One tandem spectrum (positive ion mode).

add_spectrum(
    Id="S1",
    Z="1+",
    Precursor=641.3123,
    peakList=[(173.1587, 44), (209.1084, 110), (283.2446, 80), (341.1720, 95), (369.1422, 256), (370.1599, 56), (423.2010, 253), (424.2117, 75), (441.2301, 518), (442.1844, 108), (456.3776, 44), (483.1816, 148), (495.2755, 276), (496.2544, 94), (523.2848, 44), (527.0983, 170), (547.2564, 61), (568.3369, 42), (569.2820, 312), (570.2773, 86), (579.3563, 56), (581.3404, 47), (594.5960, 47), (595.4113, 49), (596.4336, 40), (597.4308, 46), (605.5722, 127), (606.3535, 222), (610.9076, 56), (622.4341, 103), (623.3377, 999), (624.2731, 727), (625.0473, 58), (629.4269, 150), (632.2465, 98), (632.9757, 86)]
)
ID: Composition C30H50NaO13+; not identified further. This ion alone may not settle the call. RT 9.1 min.

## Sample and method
Organism or sample type: Homo sapiens
Instrument: LTQ Orbitrap Velos
Preparation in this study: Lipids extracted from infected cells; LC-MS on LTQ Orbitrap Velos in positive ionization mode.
Material: cells
Strain: 2B4
Treatment: icSARS-CoV infection
Method: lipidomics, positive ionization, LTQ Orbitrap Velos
Time: 48 h post-infection
Dose: MOI 5
Study: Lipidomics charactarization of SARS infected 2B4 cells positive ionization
Tags: proteomics
